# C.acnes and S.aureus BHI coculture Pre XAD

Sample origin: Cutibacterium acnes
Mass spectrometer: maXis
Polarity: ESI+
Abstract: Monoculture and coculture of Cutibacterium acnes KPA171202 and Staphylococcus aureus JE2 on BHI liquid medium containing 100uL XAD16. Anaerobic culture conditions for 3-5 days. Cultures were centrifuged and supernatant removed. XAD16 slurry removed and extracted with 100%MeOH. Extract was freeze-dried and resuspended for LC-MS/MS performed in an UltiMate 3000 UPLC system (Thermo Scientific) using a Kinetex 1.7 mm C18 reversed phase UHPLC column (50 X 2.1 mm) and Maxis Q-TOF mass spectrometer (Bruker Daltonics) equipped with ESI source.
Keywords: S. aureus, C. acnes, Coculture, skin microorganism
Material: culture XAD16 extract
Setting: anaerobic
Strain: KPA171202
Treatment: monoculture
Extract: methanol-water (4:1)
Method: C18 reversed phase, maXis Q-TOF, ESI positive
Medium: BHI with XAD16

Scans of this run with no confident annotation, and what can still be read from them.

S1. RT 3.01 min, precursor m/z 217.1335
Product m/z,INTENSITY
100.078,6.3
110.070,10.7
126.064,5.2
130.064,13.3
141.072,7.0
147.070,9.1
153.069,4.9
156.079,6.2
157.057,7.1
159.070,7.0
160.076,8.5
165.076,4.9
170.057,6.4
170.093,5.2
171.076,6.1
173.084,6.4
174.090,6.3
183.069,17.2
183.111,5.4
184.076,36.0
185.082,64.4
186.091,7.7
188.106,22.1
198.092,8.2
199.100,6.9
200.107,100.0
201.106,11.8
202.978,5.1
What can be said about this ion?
Losses from the precursor: NH3 to 200.107.

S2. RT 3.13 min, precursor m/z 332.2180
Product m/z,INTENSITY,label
107.049,3.5,
116.071,3.1,
120.065,3.2,
120.081,3.9,
125.065,4.6,
130.063,29.9,
130.106,4.9,
132.083,13.1,
142.073,4.9,
147.078,4.2,
151.086,3.3,
156.074,3.6,
159.092,100.0,C10H11N2+
160.078,11.4,
168.100,4.7,
169.100,4.9,
170.060,45.2,C11H8NO+
171.065,8.3,
175.116,9.1,
185.165,17.6,C10H21N2O+
186.118,3.6,
187.085,4.2,
199.178,5.9,
200.184,3.4,
229.092,3.3,
261.077,3.6,
293.160,4.2,
299.104,7.0,
Identity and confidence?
Best ion formula, uncertain: C15H30N3O5+. This scan alone may not settle the call. Estimated probability 0.83.

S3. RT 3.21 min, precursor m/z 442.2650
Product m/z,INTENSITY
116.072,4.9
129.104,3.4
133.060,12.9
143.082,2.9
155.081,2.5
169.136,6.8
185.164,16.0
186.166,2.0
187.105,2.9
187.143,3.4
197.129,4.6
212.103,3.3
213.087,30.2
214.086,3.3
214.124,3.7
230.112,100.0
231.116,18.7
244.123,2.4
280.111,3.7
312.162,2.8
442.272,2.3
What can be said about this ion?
Likely formula C20H35N5O6 ([M+H]+, ion C20H36N5O6+).

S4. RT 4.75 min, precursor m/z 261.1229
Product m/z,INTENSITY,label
103.055,7.9,C8H7+
114.056,18.7,
120.081,100.0,C8H10N+
121.084,12.8,
126.044,2.7,
131.050,4.7,C9H7O+
131.068,2.3,
169.060,5.4,C7H9N2O3+ loss of C7H8
170.069,82.5,C7H10N2O3+•
170.095,12.2,
171.071,7.7,
171.099,2.1,
233.128,9.9,C13H17N2O2+ loss of CO
261.122,21.7,precursor
What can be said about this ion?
Tentatively cyclo(Phe-4-Hyp), O=C1C(Cc2ccccc2)N=C(O)C2CC(O)CN12 (C14H16N2O3, [M+H]+). Class: Carboxylic acids and derivatives. Estimated probability 0.66.
Candidates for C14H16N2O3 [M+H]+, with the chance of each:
0.66 cyclo(Phe-4-Hyp), O=C1C(Cc2ccccc2)N=C(O)C2CC(O)CN12
0.10 cyclo(-L-Phe-D-6-Hyp), O=C1C(Cc2ccccc2)N=C(O)C2(O)CCCN12
0.24 other

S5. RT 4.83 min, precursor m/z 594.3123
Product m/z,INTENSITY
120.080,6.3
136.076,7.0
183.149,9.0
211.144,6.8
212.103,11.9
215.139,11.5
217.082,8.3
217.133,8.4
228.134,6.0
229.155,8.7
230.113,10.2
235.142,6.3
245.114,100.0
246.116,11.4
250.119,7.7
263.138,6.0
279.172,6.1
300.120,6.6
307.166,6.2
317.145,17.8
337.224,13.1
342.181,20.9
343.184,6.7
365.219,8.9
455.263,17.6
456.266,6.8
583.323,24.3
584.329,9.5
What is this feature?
Fragments with one fitting formula: 136.076 C8H10NO+, 120.080 C8H10N+.

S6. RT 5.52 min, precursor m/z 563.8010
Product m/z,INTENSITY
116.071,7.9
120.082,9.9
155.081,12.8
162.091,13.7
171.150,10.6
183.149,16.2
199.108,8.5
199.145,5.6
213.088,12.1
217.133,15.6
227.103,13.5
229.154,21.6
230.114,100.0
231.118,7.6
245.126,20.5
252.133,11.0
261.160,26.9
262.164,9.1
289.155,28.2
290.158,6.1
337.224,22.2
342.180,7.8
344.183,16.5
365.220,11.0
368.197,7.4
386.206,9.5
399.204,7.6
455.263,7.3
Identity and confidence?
Fragments with one fitting formula: 171.150 C9H19N2O+, 116.071 C5H10NO2+.

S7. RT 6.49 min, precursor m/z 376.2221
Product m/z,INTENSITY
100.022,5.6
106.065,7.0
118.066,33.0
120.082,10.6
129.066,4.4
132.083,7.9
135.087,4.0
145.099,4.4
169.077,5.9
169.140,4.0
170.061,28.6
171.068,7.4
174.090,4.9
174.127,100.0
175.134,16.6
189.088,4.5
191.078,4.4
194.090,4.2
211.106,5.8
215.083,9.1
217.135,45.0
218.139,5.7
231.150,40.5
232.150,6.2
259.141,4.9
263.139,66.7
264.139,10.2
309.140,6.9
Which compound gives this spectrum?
Fragments with one fitting formula: 174.127 C12H16N+, 118.066 C8H8N+, 106.065 C7H8N+. Formula candidates: C20H30N3O4+ (72% of fragment height).

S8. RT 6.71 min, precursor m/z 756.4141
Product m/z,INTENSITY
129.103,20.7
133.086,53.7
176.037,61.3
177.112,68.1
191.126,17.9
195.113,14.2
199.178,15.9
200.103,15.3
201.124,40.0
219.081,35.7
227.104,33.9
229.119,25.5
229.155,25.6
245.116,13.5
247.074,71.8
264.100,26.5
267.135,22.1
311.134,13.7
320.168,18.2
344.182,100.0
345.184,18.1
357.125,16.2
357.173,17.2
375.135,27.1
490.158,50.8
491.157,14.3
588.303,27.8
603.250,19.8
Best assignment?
Fragments with one fitting formula: 129.103 C6H13N2O+.
